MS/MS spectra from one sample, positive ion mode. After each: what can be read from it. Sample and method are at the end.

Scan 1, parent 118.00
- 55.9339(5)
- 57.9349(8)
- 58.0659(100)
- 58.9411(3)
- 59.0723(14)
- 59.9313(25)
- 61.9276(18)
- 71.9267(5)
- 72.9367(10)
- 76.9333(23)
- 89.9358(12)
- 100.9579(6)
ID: Reads as inorganic or metal-containing ion. This scan alone may not settle the call. tR 843 s.

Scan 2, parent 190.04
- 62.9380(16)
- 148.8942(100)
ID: Reads as inorganic or metal-containing ion. This scan alone may not settle the call. tR 845 s.

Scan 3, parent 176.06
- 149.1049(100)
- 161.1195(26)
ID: Reads as inorganic or metal-containing ion. This scan alone may not settle the call. tR 847 s.

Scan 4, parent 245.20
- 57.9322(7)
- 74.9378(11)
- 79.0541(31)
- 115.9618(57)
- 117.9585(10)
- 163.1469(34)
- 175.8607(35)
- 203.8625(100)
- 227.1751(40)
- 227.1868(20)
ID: Reads as inorganic or metal-containing ion. This scan alone may not settle the call. tR 849 s.

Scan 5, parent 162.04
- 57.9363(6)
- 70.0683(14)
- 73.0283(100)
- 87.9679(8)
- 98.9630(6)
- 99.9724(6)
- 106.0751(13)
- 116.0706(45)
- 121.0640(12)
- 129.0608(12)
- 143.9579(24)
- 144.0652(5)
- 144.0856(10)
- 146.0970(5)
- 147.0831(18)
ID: No formula scored well. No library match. tR 850 s.

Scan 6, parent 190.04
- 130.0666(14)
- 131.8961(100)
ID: Reads as inorganic or metal-containing ion. This scan alone may not settle the call. tR 850 s.

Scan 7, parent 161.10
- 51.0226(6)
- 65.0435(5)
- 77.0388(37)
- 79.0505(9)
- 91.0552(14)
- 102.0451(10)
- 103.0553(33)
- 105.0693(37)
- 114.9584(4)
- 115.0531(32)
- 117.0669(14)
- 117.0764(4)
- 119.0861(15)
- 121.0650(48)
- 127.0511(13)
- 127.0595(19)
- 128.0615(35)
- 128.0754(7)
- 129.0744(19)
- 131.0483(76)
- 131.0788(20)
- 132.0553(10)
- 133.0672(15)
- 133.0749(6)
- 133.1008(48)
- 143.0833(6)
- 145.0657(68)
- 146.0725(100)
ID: No formula scored well. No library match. tR 851 s.

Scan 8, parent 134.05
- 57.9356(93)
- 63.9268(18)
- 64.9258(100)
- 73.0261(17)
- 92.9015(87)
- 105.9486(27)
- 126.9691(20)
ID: Reads as inorganic or metal-containing ion. tR 853 s.

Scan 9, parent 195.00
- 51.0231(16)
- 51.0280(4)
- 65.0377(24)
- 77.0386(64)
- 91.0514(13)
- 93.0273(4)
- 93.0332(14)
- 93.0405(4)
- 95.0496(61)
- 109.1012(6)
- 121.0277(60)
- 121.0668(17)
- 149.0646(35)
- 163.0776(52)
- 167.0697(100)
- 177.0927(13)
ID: No formula scored well. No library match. tR 854 s.

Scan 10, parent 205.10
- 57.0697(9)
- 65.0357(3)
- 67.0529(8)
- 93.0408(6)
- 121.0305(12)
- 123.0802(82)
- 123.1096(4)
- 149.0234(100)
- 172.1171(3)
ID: No formula scored well. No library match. tR 859 s.

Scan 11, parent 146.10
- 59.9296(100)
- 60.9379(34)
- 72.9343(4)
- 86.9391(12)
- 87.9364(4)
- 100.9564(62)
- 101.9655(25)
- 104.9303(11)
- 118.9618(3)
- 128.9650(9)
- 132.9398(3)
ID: Reads as inorganic or metal-containing ion. tR 861 s.

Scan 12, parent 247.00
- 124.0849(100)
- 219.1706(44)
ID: Reads as inorganic or metal-containing ion. This scan alone may not settle the call. tR 862 s.

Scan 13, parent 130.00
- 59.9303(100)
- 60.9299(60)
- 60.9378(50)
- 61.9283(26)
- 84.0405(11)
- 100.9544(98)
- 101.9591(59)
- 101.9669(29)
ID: Reads as inorganic or metal-containing ion. tR 864 s.

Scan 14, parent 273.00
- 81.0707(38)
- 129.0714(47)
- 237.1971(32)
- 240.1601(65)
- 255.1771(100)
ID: Reads as inorganic or metal-containing ion. This scan alone may not settle the call. tR 870 s.

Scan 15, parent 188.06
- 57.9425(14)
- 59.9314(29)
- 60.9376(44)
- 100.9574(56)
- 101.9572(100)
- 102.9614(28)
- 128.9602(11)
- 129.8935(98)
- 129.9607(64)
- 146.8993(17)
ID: Reads as inorganic or metal-containing ion. tR 871 s.

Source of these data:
Mass spectrometer: ABI Sciex 5600 TripleTOF
Study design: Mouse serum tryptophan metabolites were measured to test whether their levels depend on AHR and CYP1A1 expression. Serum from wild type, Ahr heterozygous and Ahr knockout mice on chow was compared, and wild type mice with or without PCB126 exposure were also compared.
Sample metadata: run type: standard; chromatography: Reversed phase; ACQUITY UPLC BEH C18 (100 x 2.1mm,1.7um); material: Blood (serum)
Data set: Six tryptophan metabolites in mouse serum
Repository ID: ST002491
